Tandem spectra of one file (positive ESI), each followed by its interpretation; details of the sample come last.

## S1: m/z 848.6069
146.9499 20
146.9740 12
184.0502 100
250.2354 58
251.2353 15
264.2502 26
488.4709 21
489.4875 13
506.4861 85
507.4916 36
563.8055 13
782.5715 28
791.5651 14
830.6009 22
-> The ion is C45H86NO13+. A better scan would help confirm this. Observed at 365 s.

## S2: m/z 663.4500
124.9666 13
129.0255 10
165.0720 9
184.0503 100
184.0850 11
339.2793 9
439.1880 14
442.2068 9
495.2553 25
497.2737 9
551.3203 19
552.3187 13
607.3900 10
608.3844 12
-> Best ion formula, uncertain: C42H64O4P+. A better scan would help confirm this. Observed at 386 s.

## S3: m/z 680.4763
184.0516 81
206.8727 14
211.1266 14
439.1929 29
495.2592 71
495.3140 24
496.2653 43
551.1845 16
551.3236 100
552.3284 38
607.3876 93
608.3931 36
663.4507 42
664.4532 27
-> Best ion formula, uncertain: C42H67NO4P+. A better scan would help confirm this. Observed at 389 s.

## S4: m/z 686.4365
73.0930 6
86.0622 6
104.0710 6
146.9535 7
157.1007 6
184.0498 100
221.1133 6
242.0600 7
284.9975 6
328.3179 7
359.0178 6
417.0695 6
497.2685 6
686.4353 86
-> No confident formula. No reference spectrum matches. Observed at 401 s.

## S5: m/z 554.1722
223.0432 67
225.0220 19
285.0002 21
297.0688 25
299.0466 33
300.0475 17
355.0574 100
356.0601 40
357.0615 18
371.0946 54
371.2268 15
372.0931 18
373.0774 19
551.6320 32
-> No confident formula. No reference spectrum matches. Observed at 408 s.

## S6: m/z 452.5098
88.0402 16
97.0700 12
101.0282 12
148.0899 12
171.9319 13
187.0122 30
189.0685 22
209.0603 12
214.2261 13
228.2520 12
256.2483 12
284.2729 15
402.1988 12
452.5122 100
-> No confident formula. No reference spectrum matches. Observed at 414 s.

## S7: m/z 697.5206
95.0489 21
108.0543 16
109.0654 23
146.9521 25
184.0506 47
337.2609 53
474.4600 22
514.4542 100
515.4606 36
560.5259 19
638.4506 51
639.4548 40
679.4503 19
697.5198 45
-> Neutral losses: C3H9N to 638.4506. No confident formula. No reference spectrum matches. Observed at 419 s.

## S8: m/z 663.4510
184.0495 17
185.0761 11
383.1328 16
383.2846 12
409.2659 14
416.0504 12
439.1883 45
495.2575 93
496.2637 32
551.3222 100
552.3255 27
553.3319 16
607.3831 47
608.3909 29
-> The ion is C42H64O4P+. Some main peaks are unassigned, so the spectrum may be mixed. Observed at 430 s.

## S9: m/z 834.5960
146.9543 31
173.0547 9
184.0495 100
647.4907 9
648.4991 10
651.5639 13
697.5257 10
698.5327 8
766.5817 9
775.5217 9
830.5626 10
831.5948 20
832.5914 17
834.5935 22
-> Best ion formula, uncertain: C44H84NO13+. A better scan would help confirm this. Some main peaks are unassigned, so the spectrum may be mixed. Observed at 449 s.

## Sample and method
Mass spectrometer: maXis
Run type: blank
Method: C18 reversed-phase, positive ESI, maXis qTOF
Title: Cross Sectional CF Sputum Samples
Keywords: cystic fibrosis, sputum
